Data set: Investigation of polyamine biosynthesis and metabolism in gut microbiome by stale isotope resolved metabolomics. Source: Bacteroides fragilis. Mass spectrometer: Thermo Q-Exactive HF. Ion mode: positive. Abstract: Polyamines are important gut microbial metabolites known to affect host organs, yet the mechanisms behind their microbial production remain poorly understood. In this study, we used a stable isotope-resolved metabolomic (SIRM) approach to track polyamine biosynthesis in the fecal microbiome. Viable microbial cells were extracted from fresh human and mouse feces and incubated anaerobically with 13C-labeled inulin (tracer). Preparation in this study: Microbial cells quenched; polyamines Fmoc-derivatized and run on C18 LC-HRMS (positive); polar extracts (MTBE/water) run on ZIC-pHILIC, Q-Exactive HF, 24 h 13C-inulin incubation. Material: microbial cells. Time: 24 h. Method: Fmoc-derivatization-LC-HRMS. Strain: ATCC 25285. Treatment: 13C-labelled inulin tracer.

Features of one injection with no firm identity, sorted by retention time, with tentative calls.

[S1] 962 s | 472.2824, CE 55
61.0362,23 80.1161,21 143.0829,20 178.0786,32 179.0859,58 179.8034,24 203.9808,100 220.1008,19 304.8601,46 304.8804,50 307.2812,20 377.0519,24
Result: Ion formula C29H39NNaO3+; adduct and structure open. This ion alone may not settle the call. Some main peaks are unassigned, so the spectrum may be mixed.

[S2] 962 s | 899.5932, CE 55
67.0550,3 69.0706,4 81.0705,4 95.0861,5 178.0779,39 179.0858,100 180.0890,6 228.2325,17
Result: Best ion formula, uncertain: C58H79N2O6+. This ion alone may not settle the call. Estimated probability 0.73.
Fragment ions: 81.0705 = C6H9+; 95.0861 = C7H11+; 178.0779 = C14H10+•; 179.0858 = C14H11+; 228.2325 = C14H30NO+

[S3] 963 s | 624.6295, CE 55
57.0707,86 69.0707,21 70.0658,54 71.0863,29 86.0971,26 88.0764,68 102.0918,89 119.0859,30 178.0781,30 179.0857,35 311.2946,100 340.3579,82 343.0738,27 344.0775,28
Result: Ion formula C40H82NO3+; adduct and structure open. Class: Fatty Acyls. Estimated probability 0.99.
Fragment ions: 57.0707 = C4H9+; 69.0707 = C5H9+; 70.0658 = C4H8N+; 71.0863 = C5H11+; 86.0971 = C5H12N+; 88.0764 = C4H10NO+; 102.0918 = C5H12NO+; 119.0859 = C9H11+
Structure candidates for C40H81NO3 [M+H]+, most likely first: 48% 2-[2-hydroxyethyl(octadecyl)amino]ethyl octadecanoate, CCCCCCCCCCCCCCCCCCN(CCO)CCOC(=O)CCCCCCCCCCCCCCCCC; 52% other
